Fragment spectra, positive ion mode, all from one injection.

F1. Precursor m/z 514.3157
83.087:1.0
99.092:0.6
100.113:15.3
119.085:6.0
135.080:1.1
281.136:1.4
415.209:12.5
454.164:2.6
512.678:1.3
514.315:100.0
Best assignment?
By mass alone: 119.085 C9H11+, 100.113 C6H14N+. Retention time: 0.6 min.

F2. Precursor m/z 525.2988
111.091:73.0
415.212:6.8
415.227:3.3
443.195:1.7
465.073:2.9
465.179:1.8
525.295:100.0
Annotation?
Ranked ion formulas (unconfirmed): C27H45N2O6S+ (score 0.21, explains 69%). By mass alone: 111.091 C6H11N2+. Retention time: 0.6 min.

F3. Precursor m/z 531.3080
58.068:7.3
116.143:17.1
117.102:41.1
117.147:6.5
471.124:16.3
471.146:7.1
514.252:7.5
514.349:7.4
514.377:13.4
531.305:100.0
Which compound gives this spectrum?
By mass alone: 117.102 C5H13N2O+, 116.143 C7H18N+. Retention time: 0.6 min.

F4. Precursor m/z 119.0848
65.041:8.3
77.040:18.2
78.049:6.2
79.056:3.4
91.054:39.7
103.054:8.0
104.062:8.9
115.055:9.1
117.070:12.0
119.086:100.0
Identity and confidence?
Losses from the precursor: C2H4 to 91.054. By mass alone: 117.070 C9H9+, 103.054 C8H7+, 91.054 C7H7+. Often a marker: 91.054 (benzyl or tropylium); isomers are possible. Retention time: 0.6 min.

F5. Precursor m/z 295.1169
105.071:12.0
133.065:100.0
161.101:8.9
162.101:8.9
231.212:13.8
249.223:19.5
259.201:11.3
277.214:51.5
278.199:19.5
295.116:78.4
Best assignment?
Ion formula C15H19O6+; adduct and structure open. This scan alone may not settle the call. Retention time: 0.6 min.

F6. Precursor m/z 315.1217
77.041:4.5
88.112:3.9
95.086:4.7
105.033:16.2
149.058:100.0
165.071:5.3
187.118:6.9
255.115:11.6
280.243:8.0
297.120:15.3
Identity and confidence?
Ion formula C18H19O5+; adduct and structure open. This scan alone may not settle the call. Retention time: 0.6 min.

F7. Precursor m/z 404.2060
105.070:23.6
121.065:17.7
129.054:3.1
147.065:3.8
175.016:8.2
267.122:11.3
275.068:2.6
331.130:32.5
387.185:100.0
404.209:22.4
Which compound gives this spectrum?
Best ion formula, uncertain: C22H30NO6+. Retention time: 0.7 min.

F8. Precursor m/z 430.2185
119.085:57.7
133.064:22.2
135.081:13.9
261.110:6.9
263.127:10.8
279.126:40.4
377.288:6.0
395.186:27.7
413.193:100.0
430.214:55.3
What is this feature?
Losses from the precursor: NH3 to 413.193. By mass alone: 119.085 C9H11+. Retention time: 0.7 min.

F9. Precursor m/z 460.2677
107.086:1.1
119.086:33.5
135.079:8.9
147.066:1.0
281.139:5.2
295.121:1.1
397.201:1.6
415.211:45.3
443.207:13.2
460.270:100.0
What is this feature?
Best ion formula, uncertain: C26H38NO6+. Estimated probability 0.59. Retention time: 0.7 min.
Assigned peaks: 119.086 C9H11+; 135.079 C9H11O+; 281.139 C15H21O5+; 415.211 C24H31O6+ (loss of C2H7N); 460.270 C26H38NO6+ (precursor)

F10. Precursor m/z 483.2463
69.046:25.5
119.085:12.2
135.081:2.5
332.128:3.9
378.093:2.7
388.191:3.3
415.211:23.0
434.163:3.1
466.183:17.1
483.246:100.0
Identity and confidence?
By mass alone: 135.081 C9H11O+, 69.046 C3H5N2+. Retention time: 0.7 min.

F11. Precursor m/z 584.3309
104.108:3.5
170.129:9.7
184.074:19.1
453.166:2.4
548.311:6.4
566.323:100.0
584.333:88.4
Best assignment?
Tentatively the lipid LPC 22:6;O (C30H50NO8P, [M+H]+). Estimated probability 0.79. Retention time: 0.7 min.
Assigned peaks: 184.074 C5H15NO4P+; 548.311 C30H47NO6P+ (loss of 2 H2O); 566.323 C30H49NO7P+ (loss of H2O); 584.333 C30H51NO8P+ (precursor)

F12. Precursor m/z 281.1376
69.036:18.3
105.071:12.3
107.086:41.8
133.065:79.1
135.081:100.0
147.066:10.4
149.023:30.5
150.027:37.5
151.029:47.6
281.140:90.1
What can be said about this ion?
Ion C15H21O5+, likely [M+H]+ of C15H20O5; structure open. Estimated probability 0.74. Retention time: 0.8 min.
Assigned peaks: 105.071 C8H9+; 107.086 C8H11+; 133.065 C9H9O+; 135.081 C9H11O+; 147.066 C6H11O4+; 149.023 C8H5O3+; 281.140 C15H21O5+ (precursor)

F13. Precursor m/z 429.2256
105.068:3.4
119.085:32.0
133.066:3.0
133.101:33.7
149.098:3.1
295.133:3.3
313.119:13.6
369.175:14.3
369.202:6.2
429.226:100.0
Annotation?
Best ion formula, uncertain: C25H33O6+. This scan alone may not settle the call. Estimated probability 0.73. Retention time: 0.8 min.
Assigned peaks: 119.085 C9H11+; 133.101 C10H13+; 295.133 C19H19O3+; 429.226 C25H33O6+ (precursor)

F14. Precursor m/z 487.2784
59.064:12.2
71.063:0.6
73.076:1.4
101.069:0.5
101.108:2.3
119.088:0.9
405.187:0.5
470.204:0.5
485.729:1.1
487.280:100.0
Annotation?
By mass alone: 101.108 C5H13N2+, 73.076 C3H9N2+. Retention time: 0.8 min.

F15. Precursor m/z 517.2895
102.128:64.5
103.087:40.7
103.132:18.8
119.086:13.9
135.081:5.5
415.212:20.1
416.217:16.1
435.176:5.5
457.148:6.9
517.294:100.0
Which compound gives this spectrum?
Ranked ion formulas (unconfirmed): C28H41N2O7+ (score 0.09, explains 59%). By mass alone: 135.081 C9H11O+, 119.086 C9H11+, 103.087 C4H11N2O+, 102.128 C6H16N+. Retention time: 0.8 min.

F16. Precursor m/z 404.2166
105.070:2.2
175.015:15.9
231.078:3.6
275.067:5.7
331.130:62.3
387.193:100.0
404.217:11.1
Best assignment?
Ranked ion formulas (unconfirmed): C21H30N3O5+ (score 0.82, explains 90%). Under C21H30N3O5+: fragments: 387.193 C21H27N2O5+, 331.130 C17H19N2O5+, 275.067 C13H11N2O5+. Losses from the precursor: NH3 to 387.193. Retention time: 0.8 min.

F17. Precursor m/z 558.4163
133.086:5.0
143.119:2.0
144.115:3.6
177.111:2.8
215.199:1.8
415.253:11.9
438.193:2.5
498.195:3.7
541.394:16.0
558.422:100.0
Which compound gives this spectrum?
Tentatively CCCCCCCCCOCCOCCOCCOCCOCCOCCOCCOCCOCCO (C27H56O10, [M+NH4]+). Estimated probability 0.52. Retention time: 0.8 min.
Candidates for C27H56O10 [M+NH4]+, with the chance of each: 0.52 CCCCCCCCCOCCOCCOCCOCCOCCOCCOCCOCCOCCO; 0.48 other
Assigned peaks: 133.086 C6H13O3+; 177.111 C8H17O4+; 215.199 C13H27O2+; 415.253 C18H39O10+; 541.394 C27H57O10+ (loss of NH3); 558.422 C27H60NO10+ (precursor)

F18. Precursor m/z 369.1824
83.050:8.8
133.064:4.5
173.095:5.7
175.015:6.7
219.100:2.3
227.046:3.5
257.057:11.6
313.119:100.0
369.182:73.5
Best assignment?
Best ion formula, uncertain: C21H25N2O4+. Estimated probability 0.73. Retention time: 0.9 min.
Assigned peaks: 83.050 C5H7O+; 133.064 C9H9O+; 173.095 C12H13O+; 257.057 C13H9N2O4+; 313.119 C17H17N2O4+ (loss of C4H8); 369.182 C21H25N2O4+ (precursor)

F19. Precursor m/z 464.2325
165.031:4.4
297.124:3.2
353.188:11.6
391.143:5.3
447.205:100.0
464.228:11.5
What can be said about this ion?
Ranked ion formulas (unconfirmed): C27H31FN3O3+ (score 0.12, explains 100%). Losses from the precursor: NH3 to 447.205. Retention time: 0.9 min.

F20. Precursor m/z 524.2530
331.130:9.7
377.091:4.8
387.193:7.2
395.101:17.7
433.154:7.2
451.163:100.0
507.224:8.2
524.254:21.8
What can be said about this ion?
Unknown. Retention time: 0.9 min.

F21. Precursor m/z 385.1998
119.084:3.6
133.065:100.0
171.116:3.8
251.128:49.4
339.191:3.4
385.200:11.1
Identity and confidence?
Ion C23H29O5+, likely [M+H]+ of C23H28O5; structure open. Estimated probability 0.85. Retention time: 0.9 min.
Assigned peaks: 133.065 C9H9O+; 251.128 C14H19O4+; 385.200 C23H29O5+ (precursor)

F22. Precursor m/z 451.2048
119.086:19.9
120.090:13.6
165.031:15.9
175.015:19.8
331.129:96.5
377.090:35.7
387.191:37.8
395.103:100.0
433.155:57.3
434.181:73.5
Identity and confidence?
Losses from the precursor: NH3 to 434.181, CH2O2 + H2O to 387.191. By mass alone: 119.086 C9H11+. Retention time: 0.9 min.

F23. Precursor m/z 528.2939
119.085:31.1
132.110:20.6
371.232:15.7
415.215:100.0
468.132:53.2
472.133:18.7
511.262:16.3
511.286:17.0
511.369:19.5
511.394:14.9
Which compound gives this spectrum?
By mass alone: 119.085 C9H11+. Retention time: 0.9 min.

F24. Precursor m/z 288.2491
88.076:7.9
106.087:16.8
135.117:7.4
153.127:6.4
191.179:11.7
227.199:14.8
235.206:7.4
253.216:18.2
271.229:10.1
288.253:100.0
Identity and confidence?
By mass alone: 88.076 C4H10NO+. Retention time: 0.9 min.

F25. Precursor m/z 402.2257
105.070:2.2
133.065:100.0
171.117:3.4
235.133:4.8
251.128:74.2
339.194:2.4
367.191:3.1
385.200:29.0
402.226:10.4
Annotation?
Best ion formula, uncertain: C23H32NO5+. Estimated probability 0.67. Retention time: 0.9 min.
Assigned peaks: 133.065 C9H9O+; 235.133 C14H19O3+; 251.128 C14H19O4+; 385.200 C23H29O5+ (loss of NH3); 402.226 C23H32NO5+ (precursor)

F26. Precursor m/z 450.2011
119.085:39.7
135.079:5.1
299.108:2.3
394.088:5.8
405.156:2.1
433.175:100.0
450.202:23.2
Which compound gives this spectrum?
Ranked ion formulas (unconfirmed): C25H28N3O5+ (score 0.82, explains 73%). Under C25H28N3O5+: peaks explained: 433.175 C25H25N2O5+, 119.085 C9H11+. Losses from the precursor: NH3 to 433.175. Retention time: 0.9 min.

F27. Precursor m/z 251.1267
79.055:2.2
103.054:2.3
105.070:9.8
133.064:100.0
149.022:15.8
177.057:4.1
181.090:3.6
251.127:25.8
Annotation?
Ion C14H19O4+, likely [M+H]+ of C14H18O4; structure open. Class: Benzene and substituted derivatives. Estimated probability 0.81. Retention time: 1.0 min.
Assigned peaks: 105.070 C8H9+; 133.064 C9H9O+; 251.127 C14H19O4+ (precursor)

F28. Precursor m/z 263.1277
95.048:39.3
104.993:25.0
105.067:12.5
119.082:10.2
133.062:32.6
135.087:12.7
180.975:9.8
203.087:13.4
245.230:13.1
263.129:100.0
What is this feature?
Ion formula C15H19O4+; adduct and structure open. Retention time: 1.0 min.

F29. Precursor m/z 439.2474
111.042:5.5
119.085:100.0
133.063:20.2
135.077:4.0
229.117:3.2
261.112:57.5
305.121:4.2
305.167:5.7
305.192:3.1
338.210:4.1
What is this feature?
Best ion formula, uncertain: C27H35O5+. Estimated probability 0.57. Retention time: 1.0 min.
Assigned peaks: 119.085 C9H11+; 261.112 C15H17O4+

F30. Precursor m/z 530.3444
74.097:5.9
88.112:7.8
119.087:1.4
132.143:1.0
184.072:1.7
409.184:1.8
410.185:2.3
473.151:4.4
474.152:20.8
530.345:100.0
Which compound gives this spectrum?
Best ion formula, uncertain: C29H49NNaO6+. This scan alone may not settle the call. Retention time: 1.0 min.

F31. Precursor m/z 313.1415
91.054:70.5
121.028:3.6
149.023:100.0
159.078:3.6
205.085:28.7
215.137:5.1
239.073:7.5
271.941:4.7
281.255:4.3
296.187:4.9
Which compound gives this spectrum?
Likely Benzyl butyl phthalate, CCCCOC(=O)c1ccccc1C(=O)OCc1ccccc1 or a close isomer (C19H20O4, [M+H]+). Class: Benzene and substituted derivatives. Estimated probability 0.71. Retention time: 1.0 min.
Candidates for C19H20O4 [M+H]+, with the chance of each: 0.71 Benzyl butyl phthalate, CCCCOC(=O)c1ccccc1C(=O)OCc1ccccc1; 0.29 other
Assigned peaks: 91.054 C7H7+; 149.023 C8H5O3+; 205.085 C12H13O3+

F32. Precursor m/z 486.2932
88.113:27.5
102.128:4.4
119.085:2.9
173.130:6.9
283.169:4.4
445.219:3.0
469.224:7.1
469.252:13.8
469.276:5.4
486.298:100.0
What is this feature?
By mass alone: 119.085 C9H11+, 102.128 C6H16N+, 88.113 C5H14N+. Retention time: 1.0 min.

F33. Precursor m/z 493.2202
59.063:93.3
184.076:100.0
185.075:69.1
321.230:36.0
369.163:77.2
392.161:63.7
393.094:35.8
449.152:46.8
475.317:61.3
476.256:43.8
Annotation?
No annotation. Retention time: 1.0 min.

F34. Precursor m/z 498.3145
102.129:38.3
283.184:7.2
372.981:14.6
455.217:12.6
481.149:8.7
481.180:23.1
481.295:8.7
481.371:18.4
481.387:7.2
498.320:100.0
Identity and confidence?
By mass alone: 102.129 C6H16N+. Retention time: 1.0 min.

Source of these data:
Source: Mus musculus
Strain: C57BL/6
Treatment: high-fat diet plus streptozotocin
Time: 16 weeks of age
Material: plasma
Dataset: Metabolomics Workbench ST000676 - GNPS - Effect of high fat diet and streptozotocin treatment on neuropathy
